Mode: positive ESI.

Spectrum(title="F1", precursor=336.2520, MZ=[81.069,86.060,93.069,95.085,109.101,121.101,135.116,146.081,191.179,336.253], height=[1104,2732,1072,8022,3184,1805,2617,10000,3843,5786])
C20H34NO3+; most likely C20H33NO3 as [M+H]+. No structure assigned. (p = 0.87). Retention time: 7.9 min.
Assigned peaks: 81.069 C6H9+; 86.060 C4H8NO+; 93.069 C7H9+; 95.085 C7H11+; 109.101 C8H13+; 146.081 C6H12NO3+; 336.253 C20H34NO3+ (precursor)

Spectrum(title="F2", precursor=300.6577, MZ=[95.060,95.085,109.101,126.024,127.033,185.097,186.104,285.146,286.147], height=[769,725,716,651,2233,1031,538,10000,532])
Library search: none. Formula: undetermined. By mass alone: 95.085 C7H11+. Retention time: 7.9 min.

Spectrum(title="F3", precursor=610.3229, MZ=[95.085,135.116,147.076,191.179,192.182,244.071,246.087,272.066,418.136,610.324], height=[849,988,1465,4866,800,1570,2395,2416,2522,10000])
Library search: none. Formula: undetermined. By mass alone: 95.085 C7H11+. Retention time: 7.9 min.

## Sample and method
Organism or sample type: Dactylospongia (sponge)
Material: frozen sponge tissue
Extract: dichloromethane-methanol (1:1)
Setting: Solomon Islands
Method: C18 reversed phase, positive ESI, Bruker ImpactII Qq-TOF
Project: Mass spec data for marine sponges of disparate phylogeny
